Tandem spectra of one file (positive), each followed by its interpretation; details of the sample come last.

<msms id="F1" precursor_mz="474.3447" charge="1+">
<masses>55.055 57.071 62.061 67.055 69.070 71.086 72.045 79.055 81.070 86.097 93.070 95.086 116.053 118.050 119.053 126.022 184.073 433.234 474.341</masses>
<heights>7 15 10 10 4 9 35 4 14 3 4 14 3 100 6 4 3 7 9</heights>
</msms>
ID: Small ions: 118.050 C4H8NO3+, 95.086 C7H11+, 81.070 C6H9+, 72.045 C3H6NO+, 71.086 C5H11+, 67.055 C5H7+, 62.061 C2H8NO+, 57.071 C4H9+, 55.055 C4H7+. Candidate ion formulas, none certain: C25H48NO7+ (86% of fragment height). It comes off at 3.0 min.

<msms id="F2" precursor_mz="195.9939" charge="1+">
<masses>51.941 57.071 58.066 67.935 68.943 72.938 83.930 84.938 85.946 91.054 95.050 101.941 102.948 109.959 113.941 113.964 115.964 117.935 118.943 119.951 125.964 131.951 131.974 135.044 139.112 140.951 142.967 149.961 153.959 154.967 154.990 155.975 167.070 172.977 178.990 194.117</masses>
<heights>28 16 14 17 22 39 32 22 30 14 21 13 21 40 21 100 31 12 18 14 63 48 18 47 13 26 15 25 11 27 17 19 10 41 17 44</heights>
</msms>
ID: Reads as inorganic or metal-containing ion. It comes off at 3.0 min.

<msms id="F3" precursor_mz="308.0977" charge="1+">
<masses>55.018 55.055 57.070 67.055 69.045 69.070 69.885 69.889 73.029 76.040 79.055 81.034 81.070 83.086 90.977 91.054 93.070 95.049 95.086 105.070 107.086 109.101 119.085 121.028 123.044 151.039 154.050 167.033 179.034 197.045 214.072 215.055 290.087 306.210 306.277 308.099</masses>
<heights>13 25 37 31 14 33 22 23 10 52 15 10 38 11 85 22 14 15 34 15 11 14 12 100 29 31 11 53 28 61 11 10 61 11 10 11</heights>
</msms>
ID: Ion C11H18NO9+, likely [M+H]+ of C11H17NO9; structure open. It comes off at 3.0 min.
Fragment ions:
  308.099 = C11H18NO9+ precursor
  290.087 = C11H16NO8+
  215.055 = C9H11O6+
  214.072 = C9H12NO5+
  197.045 = C9H9O5+
  179.034 = C9H7O4+
  154.050 = C7H8NO3+
  151.039 = C8H7O3+
  123.044 = C7H7O2+
  121.028 = C7H5O2+
  119.085 = C9H11+
  109.101 = C8H13+
  107.086 = C8H11+
  105.070 = C8H9+
  95.086 = C7H11+
  95.049 = C6H7O+
  93.070 = C7H9+
  91.054 = C7H7+
  83.086 = C6H11+
  81.070 = C6H9+
  81.034 = C5H5O+
  79.055 = C6H7+
  76.040 = C2H6NO2+
  73.029 = C3H5O2+
  69.070 = C5H9+
  67.055 = C5H7+
  57.070 = C4H9+
  55.055 = C4H7+
  55.018 = C3H3O+
Chance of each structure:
  N-Glycolylneuraminic acid, O=C(CO)NC1C(O)CC(O)(C(=O)O)OC1C(O)C(O)CO as [M+H-H2O]+: 0.10
  2-Deoxy-2,3-didehydro-5-N-glycolyl-neuraminic acid, O=C(CO)NC1C(O)C=C(C(=O)O)OC1C(O)C(O)CO as [M+H]+: 0.08
  O=C(CO)NC1C2CC(O)(C(=O)O)OC1C(O)C(CO)O2 as [M+H]+: 0.07
  not listed: 0.75

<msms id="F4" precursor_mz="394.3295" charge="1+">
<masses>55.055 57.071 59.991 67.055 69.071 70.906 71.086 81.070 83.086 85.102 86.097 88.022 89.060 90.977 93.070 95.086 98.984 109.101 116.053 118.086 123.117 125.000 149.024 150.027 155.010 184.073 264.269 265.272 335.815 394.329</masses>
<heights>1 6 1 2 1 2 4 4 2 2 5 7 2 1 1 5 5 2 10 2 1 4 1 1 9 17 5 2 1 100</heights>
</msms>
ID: Small ions: 123.117 C9H15+, 118.086 C5H12NO2+, 109.101 C8H13+, 95.086 C7H11+, 93.070 C7H9+, 89.060 C4H9O2+, 86.097 C5H12N+, 85.102 C6H13+, 83.086 C6H11+, 81.070 C6H9+, 71.086 C5H11+, 69.071 C5H9+, 67.055 C5H7+, 57.071 C4H9+, 55.055 C4H7+. It comes off at 3.0 min.

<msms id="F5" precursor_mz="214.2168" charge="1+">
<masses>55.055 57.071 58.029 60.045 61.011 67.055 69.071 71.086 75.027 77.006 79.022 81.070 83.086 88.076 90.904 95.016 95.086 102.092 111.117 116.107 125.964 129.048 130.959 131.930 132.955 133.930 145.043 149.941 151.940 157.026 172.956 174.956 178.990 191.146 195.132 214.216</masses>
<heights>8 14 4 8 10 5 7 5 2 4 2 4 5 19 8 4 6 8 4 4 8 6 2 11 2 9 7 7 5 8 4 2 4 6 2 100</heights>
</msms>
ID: Ion C13H28NO+, likely [M+H]+ of C13H27NO; structure open. It comes off at 3.0 min.

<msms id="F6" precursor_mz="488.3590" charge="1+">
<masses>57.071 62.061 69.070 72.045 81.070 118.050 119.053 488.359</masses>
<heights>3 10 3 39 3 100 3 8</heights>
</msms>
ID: Ion formula probably C26H50NO7+. A better scan would help confirm this. It comes off at 3.0 min.

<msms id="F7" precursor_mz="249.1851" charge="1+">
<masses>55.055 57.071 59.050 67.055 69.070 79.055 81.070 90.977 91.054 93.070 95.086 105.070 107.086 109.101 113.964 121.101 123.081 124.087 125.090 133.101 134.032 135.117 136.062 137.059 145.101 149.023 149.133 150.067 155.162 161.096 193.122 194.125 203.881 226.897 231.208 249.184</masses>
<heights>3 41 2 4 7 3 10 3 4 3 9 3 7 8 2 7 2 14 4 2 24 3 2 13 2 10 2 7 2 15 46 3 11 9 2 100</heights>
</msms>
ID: Ion C16H25O2+, likely [M+H]+ of C16H24O2; structure open. It comes off at 3.0 min.
Fragment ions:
  249.184 = C16H25O2+ precursor
  193.122 = C12H17O2+
  161.096 = C11H13O+
  150.067 = C9H10O2+•
  145.101 = C11H13+
  137.059 = C8H9O2+
  135.117 = C10H15+
  133.101 = C10H13+
  123.081 = C8H11O+
  121.101 = C9H13+
  109.101 = C8H13+
  107.086 = C8H11+
  105.070 = C8H9+
  95.086 = C7H11+
  93.070 = C7H9+
  91.054 = C7H7+
  81.070 = C6H9+
  79.055 = C6H7+
  69.070 = C5H9+
  67.055 = C5H7+
  59.050 = C3H7O+
  57.071 = C4H9+
  55.055 = C4H7+
Chance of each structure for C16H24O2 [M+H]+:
  3',5'-Bis(tert-butyl)-4'-hydroxyacetophenone, CC(=O)c1cc(C(C)(C)C)c(O)c(C(C)(C)C)c1: 0.20
  1-(3,5-ditert-butyl-2-hydroxyphenyl)ethanone, CC(=O)c1cc(C(C)(C)C)cc(C(C)(C)C)c1O: 0.05
  not listed: 0.75

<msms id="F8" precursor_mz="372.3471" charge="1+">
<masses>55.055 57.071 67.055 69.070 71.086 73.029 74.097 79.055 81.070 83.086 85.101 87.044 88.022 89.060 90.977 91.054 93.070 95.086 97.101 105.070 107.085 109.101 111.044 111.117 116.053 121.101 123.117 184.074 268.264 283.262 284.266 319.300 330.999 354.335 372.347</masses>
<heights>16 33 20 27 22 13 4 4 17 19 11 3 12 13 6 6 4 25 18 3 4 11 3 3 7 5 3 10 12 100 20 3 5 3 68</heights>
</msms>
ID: The ion is C22H46NO3+. It comes off at 3.0 min.
Fragment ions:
  372.347 = C22H46NO3+ precursor
  268.264 = C17H34NO+
  121.101 = C9H13+
  109.101 = C8H13+
  107.085 = C8H11+
  97.101 = C7H13+
  95.086 = C7H11+
  91.054 = C7H7+
  85.101 = C6H13+
  83.086 = C6H11+
  81.070 = C6H9+
  74.097 = C4H12N+
  73.029 = C3H5O2+
  71.086 = C5H11+
  69.070 = C5H9+
  67.055 = C5H7+
  57.071 = C4H9+
  55.055 = C4H7+

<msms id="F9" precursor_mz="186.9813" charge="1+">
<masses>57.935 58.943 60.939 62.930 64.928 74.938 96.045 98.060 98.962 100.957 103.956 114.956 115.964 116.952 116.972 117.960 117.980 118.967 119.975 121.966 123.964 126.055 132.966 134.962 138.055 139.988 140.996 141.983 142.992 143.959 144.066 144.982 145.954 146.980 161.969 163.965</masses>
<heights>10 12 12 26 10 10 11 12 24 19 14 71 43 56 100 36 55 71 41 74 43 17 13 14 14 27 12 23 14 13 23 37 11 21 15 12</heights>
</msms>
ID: Reads as inorganic or metal-containing ion. It comes off at 3.0 min.

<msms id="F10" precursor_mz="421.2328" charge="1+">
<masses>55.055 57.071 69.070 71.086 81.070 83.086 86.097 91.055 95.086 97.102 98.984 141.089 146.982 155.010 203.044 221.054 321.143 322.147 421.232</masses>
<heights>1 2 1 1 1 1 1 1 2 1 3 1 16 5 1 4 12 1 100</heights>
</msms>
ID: [M+Na]+ of C18H39O7P, probably Tri(butoxyethyl)phosphate, CCCCOCCOP(=O)(OCCOCCCC)OCCOCCCC. It comes off at 3.1 min.
Fragment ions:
  421.232 = C18H39NaO7P+ precursor
  321.143 = C12H27NaO6P+
  221.054 = C6H15NaO5P+
  203.044 = C6H13NaO4P+
  146.982 = C2H5NaO4P+
  141.089 = C6H14NaO2+
  95.086 = C7H11+
  83.086 = C6H11+
  81.070 = C6H9+
  71.086 = C5H11+
  57.071 = C4H9+
  55.055 = C4H7+
Chance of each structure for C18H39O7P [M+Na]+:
  Tri(butoxyethyl)phosphate, CCCCOCCOP(=O)(OCCOCCCC)OCCOCCCC: 0.82
  tris[2-(2-methylpropoxy)ethyl] phosphate, CC(C)COCCOP(=O)(OCCOCC(C)C)OCCOCC(C)C: 0.03
  not listed: 0.15

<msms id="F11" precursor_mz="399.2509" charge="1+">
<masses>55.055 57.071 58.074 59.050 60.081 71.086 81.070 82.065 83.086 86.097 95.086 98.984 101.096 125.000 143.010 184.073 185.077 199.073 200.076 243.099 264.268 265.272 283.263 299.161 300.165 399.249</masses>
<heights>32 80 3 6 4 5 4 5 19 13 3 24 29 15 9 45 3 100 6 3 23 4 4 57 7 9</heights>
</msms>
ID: Small ions: 101.096 C6H13O+, 86.097 C5H12N+, 83.086 C6H11+, 82.065 C5H8N+, 71.086 C5H11+, 59.050 C3H7O+, 57.071 C4H9+, 55.055 C4H7+. It comes off at 3.1 min.

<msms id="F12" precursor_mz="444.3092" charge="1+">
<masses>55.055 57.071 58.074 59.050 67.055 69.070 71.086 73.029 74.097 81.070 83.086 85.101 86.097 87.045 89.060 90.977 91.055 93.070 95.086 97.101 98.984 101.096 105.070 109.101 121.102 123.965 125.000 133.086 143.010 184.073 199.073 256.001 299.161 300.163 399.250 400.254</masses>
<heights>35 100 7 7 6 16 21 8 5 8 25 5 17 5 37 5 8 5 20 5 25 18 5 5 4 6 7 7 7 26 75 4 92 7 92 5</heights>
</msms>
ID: Ion formula probably C20H47NO7P+. It comes off at 3.1 min.
Fragment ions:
  199.073 = C6H16O5P+
  184.073 = C5H15NO4P+
  143.010 = C2H8O5P+
  133.086 = C6H13O3+
  125.000 = C2H6O4P+
  121.102 = C9H13+
  109.101 = C8H13+
  105.070 = C8H9+
  101.096 = C6H13O+
  98.984 = H4O4P+
  97.101 = C7H13+
  95.086 = C7H11+
  93.070 = C7H9+
  91.055 = C7H7+
  89.060 = C4H9O2+
  87.045 = C4H7O2+
  85.101 = C6H13+
  83.086 = C6H11+
  81.070 = C6H9+
  73.029 = C3H5O2+
  71.086 = C5H11+
  69.070 = C5H9+
  67.055 = C5H7+
  59.050 = C3H7O+
  57.071 = C4H9+
  55.055 = C4H7+

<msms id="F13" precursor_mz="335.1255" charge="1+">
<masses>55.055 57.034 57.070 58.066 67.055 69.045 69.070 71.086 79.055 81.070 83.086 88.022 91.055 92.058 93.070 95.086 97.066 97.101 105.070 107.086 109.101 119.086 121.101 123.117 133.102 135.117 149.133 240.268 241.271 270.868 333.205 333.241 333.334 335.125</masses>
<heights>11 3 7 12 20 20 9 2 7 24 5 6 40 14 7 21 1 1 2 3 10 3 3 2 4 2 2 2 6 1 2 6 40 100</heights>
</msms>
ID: The ion is C19H20NaO4+. Another ion of the same compound would help confirm this. It comes off at 3.1 min.
Fragment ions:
  335.125 = C19H20NaO4+ precursor
  149.133 = C11H17+
  135.117 = C10H15+
  133.102 = C10H13+
  123.117 = C9H15+
  121.101 = C9H13+
  119.086 = C9H11+
  109.101 = C8H13+
  107.086 = C8H11+
  105.070 = C8H9+
  95.086 = C7H11+
  93.070 = C7H9+
  91.055 = C7H7+
  83.086 = C6H11+
  81.070 = C6H9+
  79.055 = C6H7+
  71.086 = C5H11+
  69.070 = C5H9+
  67.055 = C5H7+
  57.070 = C4H9+
  57.034 = C3H5O+
  55.055 = C4H7+

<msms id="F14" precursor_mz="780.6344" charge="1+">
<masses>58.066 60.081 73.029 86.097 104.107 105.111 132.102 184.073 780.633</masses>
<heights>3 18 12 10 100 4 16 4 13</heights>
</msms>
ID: Ion C46H86NO8+, likely [M]+ of C46H86NO8; structure open. It comes off at 3.1 min.
Fragment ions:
  780.633 = C46H86NO8+ precursor
  132.102 = C6H14NO2+
  104.107 = C5H14NO+
  86.097 = C5H12N+
  73.029 = C3H5O2+
  60.081 = C3H10N+

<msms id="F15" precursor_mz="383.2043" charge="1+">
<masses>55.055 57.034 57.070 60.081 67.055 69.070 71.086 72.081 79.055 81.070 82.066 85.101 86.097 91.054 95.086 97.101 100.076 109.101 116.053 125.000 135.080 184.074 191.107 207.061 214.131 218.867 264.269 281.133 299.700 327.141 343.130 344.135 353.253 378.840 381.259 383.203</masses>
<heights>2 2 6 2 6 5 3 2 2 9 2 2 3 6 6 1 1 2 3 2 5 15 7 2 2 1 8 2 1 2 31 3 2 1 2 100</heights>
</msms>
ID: Small ions: 109.101 C8H13+, 95.086 C7H11+, 91.054 C7H7+, 86.097 C5H12N+, 85.101 C6H13+, 82.066 C5H8N+, 81.070 C6H9+, 79.055 C6H7+, 72.081 C4H10N+, 71.086 C5H11+, 69.070 C5H9+, 67.055 C5H7+, 60.081 C3H10N+, 57.070 C4H9+, 57.034 C3H5O+, 55.055 C4H7+. It comes off at 3.1 min.

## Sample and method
Instrument: Q Exactive Plus
Sample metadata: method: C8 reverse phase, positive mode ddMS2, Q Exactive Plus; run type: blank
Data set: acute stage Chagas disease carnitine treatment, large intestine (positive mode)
